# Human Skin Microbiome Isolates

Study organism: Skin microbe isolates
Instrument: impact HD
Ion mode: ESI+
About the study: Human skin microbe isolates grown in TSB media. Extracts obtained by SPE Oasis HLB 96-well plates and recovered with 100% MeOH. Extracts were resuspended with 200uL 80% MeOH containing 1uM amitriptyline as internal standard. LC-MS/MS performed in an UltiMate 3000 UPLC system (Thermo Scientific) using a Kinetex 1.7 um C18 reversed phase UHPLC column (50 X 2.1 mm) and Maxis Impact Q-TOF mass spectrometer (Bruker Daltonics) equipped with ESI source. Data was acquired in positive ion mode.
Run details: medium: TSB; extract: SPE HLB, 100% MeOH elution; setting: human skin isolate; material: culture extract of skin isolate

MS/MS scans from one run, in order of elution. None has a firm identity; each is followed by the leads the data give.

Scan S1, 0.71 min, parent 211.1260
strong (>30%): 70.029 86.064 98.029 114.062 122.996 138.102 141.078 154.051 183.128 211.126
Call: Unknown.

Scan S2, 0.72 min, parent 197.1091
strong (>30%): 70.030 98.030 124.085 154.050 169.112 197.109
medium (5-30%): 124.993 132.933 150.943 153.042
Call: Not annotated.

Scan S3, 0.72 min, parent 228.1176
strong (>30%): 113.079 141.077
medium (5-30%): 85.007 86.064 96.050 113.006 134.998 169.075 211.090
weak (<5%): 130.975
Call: Mass differences fit NH3 to 211.090.

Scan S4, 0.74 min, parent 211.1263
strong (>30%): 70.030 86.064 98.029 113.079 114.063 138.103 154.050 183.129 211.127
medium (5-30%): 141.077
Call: No confident match or formula.

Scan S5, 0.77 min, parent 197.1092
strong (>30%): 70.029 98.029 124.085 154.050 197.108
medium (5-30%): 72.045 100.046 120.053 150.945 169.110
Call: Not annotated.

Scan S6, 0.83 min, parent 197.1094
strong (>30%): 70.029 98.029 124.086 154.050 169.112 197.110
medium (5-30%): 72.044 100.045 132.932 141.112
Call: Unassigned.

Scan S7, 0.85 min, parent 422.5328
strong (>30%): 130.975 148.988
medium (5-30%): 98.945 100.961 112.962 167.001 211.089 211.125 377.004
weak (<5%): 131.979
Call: Likely inorganic or metal-containing ion.

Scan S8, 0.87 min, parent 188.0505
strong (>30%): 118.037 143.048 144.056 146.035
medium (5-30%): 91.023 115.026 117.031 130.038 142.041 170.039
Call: Mass differences fit H2O to 170.039.

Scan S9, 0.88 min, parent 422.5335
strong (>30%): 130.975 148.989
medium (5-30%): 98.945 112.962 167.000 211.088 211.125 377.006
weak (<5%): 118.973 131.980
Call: Likely inorganic or metal-containing ion.

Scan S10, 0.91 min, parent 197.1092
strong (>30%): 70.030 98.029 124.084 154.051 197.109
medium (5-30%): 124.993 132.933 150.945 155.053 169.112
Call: No annotation.

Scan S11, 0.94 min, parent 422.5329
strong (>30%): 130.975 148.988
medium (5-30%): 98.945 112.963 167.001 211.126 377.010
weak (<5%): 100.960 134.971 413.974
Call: Likely inorganic or metal-containing ion.

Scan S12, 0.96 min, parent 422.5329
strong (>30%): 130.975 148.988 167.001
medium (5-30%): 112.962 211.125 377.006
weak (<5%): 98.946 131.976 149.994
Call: Likely inorganic or metal-containing ion.

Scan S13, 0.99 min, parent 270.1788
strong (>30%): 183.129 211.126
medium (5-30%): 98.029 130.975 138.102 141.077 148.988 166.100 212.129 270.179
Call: Unknown.

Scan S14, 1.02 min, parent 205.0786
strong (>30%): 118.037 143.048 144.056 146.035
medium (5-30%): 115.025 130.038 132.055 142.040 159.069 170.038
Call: Not annotated.

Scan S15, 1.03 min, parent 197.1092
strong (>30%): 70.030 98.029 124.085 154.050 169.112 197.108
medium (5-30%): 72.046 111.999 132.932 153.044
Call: Unknown.

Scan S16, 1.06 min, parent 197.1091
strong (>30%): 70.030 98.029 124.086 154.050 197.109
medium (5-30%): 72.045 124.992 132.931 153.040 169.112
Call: No confident match or formula.

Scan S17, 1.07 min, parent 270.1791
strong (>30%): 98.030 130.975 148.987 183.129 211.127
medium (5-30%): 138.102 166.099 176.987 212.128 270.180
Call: Low-mass fragments fit 138.102 C7H12N3+.

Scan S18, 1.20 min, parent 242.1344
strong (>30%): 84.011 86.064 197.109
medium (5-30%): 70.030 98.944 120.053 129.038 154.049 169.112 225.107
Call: Mass differences fit NH3 to 225.107.

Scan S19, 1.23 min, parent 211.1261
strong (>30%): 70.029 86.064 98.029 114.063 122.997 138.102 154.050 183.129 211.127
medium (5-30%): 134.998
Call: Unknown.

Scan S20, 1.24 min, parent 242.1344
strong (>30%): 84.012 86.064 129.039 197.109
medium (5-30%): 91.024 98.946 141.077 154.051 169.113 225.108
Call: Mass differences fit NH3 to 225.108. Low-mass fragments fit 141.077 C5H9N4O+.

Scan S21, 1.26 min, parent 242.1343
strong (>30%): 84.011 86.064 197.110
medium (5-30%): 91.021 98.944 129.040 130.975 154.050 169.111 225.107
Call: Mass differences fit NH3 to 225.107.

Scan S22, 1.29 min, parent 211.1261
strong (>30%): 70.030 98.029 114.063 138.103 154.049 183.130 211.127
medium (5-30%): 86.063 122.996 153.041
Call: Not annotated.

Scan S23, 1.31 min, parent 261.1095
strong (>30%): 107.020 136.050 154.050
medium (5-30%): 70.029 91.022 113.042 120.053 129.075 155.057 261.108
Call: Low-mass fragments fit 154.050 C7H8NO3+, 70.029 C3H4NO+.

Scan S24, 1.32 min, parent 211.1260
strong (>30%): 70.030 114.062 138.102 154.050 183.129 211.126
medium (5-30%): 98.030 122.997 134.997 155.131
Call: No annotation.

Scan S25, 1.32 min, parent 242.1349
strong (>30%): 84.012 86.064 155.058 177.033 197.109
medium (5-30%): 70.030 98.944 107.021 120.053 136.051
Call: No confident match or formula.

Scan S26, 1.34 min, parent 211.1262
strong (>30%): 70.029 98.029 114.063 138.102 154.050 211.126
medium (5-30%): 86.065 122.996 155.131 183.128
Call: No annotation.

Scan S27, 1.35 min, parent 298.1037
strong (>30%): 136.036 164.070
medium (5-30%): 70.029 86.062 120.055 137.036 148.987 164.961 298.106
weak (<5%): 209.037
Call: Ranked ion formulas (unconfirmed): C12H16N3O6+ (score 0.59, explains 55%). If right, neutral C12H15N3O6, [M+H]+. Assuming C12H16N3O6+: peaks explained: 164.070 C9H10NO2+, 120.055 C6H6N3+, 70.029 C3H4NO+.

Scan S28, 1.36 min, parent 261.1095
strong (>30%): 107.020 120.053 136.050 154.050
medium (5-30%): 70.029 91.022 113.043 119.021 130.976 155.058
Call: Low-mass fragments fit 154.050 C7H8NO3+, 70.029 C3H4NO+.

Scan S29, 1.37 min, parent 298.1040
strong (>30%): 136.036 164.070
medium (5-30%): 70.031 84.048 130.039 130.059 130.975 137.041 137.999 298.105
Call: Ranked ion formulas (unconfirmed): C12H16N3O6+ (score 0.22, explains 40%). Low-mass fragments fit 130.039 C7H4N3+.

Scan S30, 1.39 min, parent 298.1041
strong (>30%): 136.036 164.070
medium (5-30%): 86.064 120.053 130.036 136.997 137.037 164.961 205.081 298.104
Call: Ranked ion formulas (unconfirmed): C12H16N3O6+ (score 0.26, explains 49%).
